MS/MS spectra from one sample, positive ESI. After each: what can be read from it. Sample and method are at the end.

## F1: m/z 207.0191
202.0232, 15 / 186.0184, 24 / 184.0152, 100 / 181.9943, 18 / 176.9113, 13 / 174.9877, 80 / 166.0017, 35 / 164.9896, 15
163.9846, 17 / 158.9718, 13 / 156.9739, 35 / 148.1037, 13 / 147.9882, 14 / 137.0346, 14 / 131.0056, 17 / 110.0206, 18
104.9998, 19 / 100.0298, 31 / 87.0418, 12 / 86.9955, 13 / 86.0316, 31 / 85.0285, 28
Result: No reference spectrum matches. No confident formula. tR 0.3 min.

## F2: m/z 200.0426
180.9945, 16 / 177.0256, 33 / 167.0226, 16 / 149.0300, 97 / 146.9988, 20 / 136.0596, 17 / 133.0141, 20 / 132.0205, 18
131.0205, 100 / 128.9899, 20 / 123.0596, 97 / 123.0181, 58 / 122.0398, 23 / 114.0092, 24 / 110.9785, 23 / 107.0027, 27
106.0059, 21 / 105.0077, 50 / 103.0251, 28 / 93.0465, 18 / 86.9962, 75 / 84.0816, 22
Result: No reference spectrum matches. No confident formula. tR 0.4 min.

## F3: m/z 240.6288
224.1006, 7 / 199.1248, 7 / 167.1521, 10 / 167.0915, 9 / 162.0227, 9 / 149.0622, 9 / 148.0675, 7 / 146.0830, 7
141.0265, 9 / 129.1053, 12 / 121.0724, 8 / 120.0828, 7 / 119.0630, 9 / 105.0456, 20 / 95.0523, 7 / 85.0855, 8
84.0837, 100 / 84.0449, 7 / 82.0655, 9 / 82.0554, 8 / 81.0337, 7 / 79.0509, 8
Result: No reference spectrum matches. No confident formula. tR 2.2 min.

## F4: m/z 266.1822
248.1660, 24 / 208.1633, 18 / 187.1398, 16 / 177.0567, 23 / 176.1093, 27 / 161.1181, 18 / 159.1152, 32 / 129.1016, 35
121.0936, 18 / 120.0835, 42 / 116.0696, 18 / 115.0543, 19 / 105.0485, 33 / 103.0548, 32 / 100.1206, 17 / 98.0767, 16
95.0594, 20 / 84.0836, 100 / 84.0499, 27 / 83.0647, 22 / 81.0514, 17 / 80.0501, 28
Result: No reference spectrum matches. No confident formula. tR 2.3 min.

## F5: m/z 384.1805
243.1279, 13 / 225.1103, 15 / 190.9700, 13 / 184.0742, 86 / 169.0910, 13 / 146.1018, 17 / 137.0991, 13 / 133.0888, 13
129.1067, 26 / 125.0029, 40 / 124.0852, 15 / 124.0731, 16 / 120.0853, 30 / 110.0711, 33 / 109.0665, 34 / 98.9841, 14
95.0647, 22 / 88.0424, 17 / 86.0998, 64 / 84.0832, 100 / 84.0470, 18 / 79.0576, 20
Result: Ion formula probably C15H31NO8P+. This scan alone may not settle the call. Much of the strong signal is not assigned to this ion. tR 2.3 min.

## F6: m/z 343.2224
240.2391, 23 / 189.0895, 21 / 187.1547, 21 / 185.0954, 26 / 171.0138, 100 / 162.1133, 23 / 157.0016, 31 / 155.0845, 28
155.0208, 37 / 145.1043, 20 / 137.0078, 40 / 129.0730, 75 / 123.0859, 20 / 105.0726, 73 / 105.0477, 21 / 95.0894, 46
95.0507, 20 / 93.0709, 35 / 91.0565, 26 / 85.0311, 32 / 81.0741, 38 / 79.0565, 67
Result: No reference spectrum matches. No confident formula. By mass alone: 162.1133 C7H16NO3+, 93.0709 C7H9+. tR 2.7 min.

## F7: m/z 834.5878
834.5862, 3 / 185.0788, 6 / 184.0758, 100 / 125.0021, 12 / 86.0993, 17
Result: Tentatively the lipid PC 36:2;O3 (C44H84NO11P, [M+H]+). (p = 0.53). tR 3.5 min.

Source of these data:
Organism: Mus musculus
MS platform: maXis
Health: uninfected control
Material: heart tissue
Study: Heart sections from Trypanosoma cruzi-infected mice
